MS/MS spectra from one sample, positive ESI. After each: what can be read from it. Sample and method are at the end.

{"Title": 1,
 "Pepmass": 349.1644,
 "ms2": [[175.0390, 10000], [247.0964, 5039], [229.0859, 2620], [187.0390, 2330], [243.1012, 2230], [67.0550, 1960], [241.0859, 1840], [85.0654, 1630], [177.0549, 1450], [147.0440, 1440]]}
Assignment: Tentatively CC(C)C(=O)Cc1c(OCC(O)C(C)(C)O)ccc2ccc(=O)oc12 (C19H24O6, [M+H]+). Likely class: Coumarins and derivatives. Confidence 0.57. Collision energy 27.5.
Chance of each structure: CC(C)C(=O)Cc1c(OCC(O)C(C)(C)O)ccc2ccc(=O)oc12 as [M+H]+, p=0.57; CC(C)(O)C(O)COc1ccc2ccc(=O)oc2c1CC(O)C(C)(C)O as [M+H-H2O]+, p=0.04; something else, p=0.39
Fragment ions: 67.0550 C5H7+; 85.0654 C5H9O+; 147.0440 C9H7O2+; 175.0390 C10H7O3+; 177.0549 C10H9O3+; 187.0390 C11H7O3+; 229.0859 C14H13O3+; 243.1012 C15H15O3+; 247.0964 C14H15O4+

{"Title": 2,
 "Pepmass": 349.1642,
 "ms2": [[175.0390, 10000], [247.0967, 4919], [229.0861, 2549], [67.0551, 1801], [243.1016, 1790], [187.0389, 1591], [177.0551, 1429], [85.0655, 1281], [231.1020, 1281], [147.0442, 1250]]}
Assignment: Tentatively CC(C)C(=O)Cc1c(OCC(O)C(C)(C)O)ccc2ccc(=O)oc12 (C19H24O6, [M+H]+). Likely class: Coumarins and derivatives. Confidence 0.58. Collision energy 27.5.
Chance of each structure: CC(C)C(=O)Cc1c(OCC(O)C(C)(C)O)ccc2ccc(=O)oc12 as [M+H]+, p=0.58; CC(C)(O)C(O)COc1ccc2ccc(=O)oc2c1CC(O)C(C)(C)O as [M+H-H2O]+, p=0.04; something else, p=0.38
Fragment ions: 67.0551 C5H7+; 85.0655 C5H9O+; 147.0442 C9H7O2+; 175.0390 C10H7O3+; 177.0551 C10H9O3+; 187.0389 C11H7O3+; 229.0861 C14H13O3+; 231.1020 C14H15O3+; 243.1016 C15H15O3+; 247.0967 C14H15O4+

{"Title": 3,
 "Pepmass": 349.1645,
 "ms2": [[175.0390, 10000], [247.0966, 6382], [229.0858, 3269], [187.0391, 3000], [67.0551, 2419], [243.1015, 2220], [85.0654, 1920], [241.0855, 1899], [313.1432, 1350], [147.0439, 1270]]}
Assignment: Tentatively CC(C)C(=O)Cc1c(OCC(O)C(C)(C)O)ccc2ccc(=O)oc12 (C19H24O6, [M+H]+). Likely class: Coumarins and derivatives. Confidence 0.58. Collision energy 27.5.
Chance of each structure: CC(C)C(=O)Cc1c(OCC(O)C(C)(C)O)ccc2ccc(=O)oc12 as [M+H]+, p=0.58; CC(C)(O)C(O)COc1ccc2ccc(=O)oc2c1CC(O)C(C)(C)O as [M+H-H2O]+, p=0.04; something else, p=0.38
Fragment ions: 67.0551 C5H7+; 85.0654 C5H9O+; 147.0439 C9H7O2+; 175.0390 C10H7O3+; 187.0391 C11H7O3+; 229.0858 C14H13O3+; 243.1015 C15H15O3+; 247.0966 C14H15O4+; 313.1432 C19H21O4+

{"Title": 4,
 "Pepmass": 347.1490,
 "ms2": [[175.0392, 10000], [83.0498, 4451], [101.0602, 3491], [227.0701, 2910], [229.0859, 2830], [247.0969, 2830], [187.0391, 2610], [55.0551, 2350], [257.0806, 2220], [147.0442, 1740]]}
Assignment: Ion C19H23O6+, likely [M+H]+ of C19H22O6; structure open. Likely class: Coumarins and derivatives. Confidence 0.84. Collision energy 27.5.
Fragment ions: 55.0551 C4H7+; 83.0498 C5H7O+; 101.0602 C5H9O2+; 147.0442 C9H7O2+; 175.0392 C10H7O3+; 187.0391 C11H7O3+; 227.0701 C14H11O3+; 229.0859 C14H13O3+; 247.0969 C14H15O4+; 257.0806 C15H13O4+

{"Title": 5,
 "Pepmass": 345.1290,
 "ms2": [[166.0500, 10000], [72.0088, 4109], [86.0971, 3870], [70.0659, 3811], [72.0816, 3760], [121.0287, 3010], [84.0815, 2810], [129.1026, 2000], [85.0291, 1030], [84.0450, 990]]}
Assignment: Ion C14H21N2O8+, likely [M+H]+ of C14H20N2O8; structure open. Confidence 0.74. Collision energy 27.5.
Chance of each structure for C14H17NO8 [M+NH4]+: HBOA + O-Hex, O=C1Nc2ccccc2OC1OC1OC(CO)C(O)C(O)C1O, p=0.09; O=C1Oc2ccccc2NC1OC1OC(CO)C(O)C(O)C1O, p=0.06; something else, p=0.85
Fragment ions: 70.0659 C4H8N+; 72.0088 C2H2NO2+; 72.0816 C4H10N+; 84.0450 C4H6NO+; 84.0815 C5H10N+; 85.0291 C4H5O2+; 86.0971 C5H12N+; 121.0287 C7H5O2+; 129.1026 C6H13N2O+; 166.0500 C8H8NO3+

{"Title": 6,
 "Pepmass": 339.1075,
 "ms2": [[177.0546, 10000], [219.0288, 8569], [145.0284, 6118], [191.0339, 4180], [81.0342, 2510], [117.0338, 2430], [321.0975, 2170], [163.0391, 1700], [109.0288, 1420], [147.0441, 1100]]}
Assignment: Ion formula probably C16H19O8+. This spectrum alone may not be enough to confirm it. Confidence 0.69. Collision energy 27.5.
Fragment ions: 81.0342 C5H5O+; 109.0288 C6H5O2+; 117.0338 C8H5O+; 145.0284 C9H5O2+; 147.0441 C9H7O2+; 163.0391 C9H7O3+; 177.0546 C10H9O3+; 191.0339 C10H7O4+; 219.0288 C11H7O5+; 321.0975 C16H17O7+

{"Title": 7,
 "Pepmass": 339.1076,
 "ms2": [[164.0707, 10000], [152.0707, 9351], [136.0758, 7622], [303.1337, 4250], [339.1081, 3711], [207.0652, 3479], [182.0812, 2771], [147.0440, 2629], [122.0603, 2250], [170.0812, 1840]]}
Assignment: Ion C16H19O8+, likely [M+H]+ of C16H18O8; structure open. Much of the strong signal is not assigned to this ion. Collision energy 27.5.

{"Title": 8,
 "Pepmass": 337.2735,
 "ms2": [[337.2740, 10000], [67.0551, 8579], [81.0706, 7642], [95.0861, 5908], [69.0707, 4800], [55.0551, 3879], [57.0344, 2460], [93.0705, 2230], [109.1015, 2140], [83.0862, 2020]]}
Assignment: Probably MG 18:2, C21H38O4, as [M+H-H2O]+. Confidence 0.70. Collision energy 27.5.
Fragment ions: 55.0551 C4H7+; 57.0344 C3H5O+; 67.0551 C5H7+; 69.0707 C5H9+; 81.0706 C6H9+; 83.0862 C6H11+; 93.0705 C7H9+; 95.0861 C7H11+; 109.1015 C8H13+; 337.2740 C21H37O3+ precursor

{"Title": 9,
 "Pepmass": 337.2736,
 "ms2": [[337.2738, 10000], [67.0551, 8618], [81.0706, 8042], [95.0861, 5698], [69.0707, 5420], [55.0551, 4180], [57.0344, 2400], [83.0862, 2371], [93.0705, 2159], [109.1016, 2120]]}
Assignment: Probably MG 18:2, C21H38O4, as [M+H-H2O]+. Confidence 0.70. Collision energy 27.5.
Fragment ions: 55.0551 C4H7+; 57.0344 C3H5O+; 67.0551 C5H7+; 69.0707 C5H9+; 81.0706 C6H9+; 83.0862 C6H11+; 93.0705 C7H9+; 95.0861 C7H11+; 109.1016 C8H13+; 337.2738 C21H37O3+ precursor

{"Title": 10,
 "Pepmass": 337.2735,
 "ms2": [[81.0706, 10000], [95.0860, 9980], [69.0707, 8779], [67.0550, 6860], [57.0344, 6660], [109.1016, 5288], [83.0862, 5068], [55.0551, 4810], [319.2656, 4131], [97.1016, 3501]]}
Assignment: Tentatively the lipid MG 18:2 (C21H38O4, [M+H-H2O]+). Confidence 0.69. Collision energy 27.5.
Fragment ions: 55.0551 C4H7+; 57.0344 C3H5O+; 67.0550 C5H7+; 69.0707 C5H9+; 81.0706 C6H9+; 83.0862 C6H11+; 95.0860 C7H11+; 97.1016 C7H13+; 109.1016 C8H13+

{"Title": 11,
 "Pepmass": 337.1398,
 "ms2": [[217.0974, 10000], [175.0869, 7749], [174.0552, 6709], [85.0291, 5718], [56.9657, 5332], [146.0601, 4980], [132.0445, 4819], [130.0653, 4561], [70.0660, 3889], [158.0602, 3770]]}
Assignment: Mass differences fit C6H10O5 to 175.0869. Low-mass fragments fit 130.0653 C9H8N+. Possible markers: 130.0653 (indole methylene). Collision energy 27.5.

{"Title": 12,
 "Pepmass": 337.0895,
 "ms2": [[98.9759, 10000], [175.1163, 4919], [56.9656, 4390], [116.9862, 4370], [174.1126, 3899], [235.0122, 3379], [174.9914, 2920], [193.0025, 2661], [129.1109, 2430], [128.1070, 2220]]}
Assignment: Low-mass fragments fit 174.1126 C8H16NO3+, 128.1070 C7H14NO+. Collision energy 27.5.

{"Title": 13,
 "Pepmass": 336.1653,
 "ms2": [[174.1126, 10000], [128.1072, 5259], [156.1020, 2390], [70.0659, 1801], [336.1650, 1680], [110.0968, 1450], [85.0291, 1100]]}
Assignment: Ion C14H26NO8+, likely [M+H]+ of C14H25NO8; structure open. Confidence 0.84. Collision energy 27.5.
Fragment ions: 70.0659 C4H8N+; 85.0291 C4H5O2+; 110.0968 C7H12N+; 128.1072 C7H14NO+; 156.1020 C8H14NO2+; 174.1126 C8H16NO3+; 336.1650 C14H26NO8+ precursor

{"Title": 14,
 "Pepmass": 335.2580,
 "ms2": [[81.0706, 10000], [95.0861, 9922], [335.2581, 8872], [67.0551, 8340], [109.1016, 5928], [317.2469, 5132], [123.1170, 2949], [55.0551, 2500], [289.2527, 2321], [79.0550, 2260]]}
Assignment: Tentatively the lipid MG 18:3 (C21H36O4, [M+H-H2O]+). Confidence 0.57. Collision energy 27.5.
Fragment ions: 55.0551 C4H7+; 67.0551 C5H7+; 79.0550 C6H7+; 81.0706 C6H9+; 95.0861 C7H11+; 109.1016 C8H13+; 123.1170 C9H15+; 289.2527 C20H33O+; 335.2581 C21H35O3+ precursor

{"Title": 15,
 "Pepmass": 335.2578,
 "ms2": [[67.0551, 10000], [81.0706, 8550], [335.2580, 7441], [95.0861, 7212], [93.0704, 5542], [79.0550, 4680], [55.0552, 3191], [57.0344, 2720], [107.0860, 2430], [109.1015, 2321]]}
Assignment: Tentatively the lipid MG 18:3 (C21H36O4, [M+H-H2O]+). Confidence 0.60. Collision energy 27.5.
Fragment ions: 55.0552 C4H7+; 57.0344 C3H5O+; 67.0551 C5H7+; 79.0550 C6H7+; 81.0706 C6H9+; 93.0704 C7H9+; 95.0861 C7H11+; 107.0860 C8H11+; 109.1015 C8H13+; 335.2580 C21H35O3+ precursor

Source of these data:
Study organism: Citrus trifoliata
Instrument: Q Exactive
Project: Reference metabolome of Citrus trifoliata, several tissues, redundant spectra removed
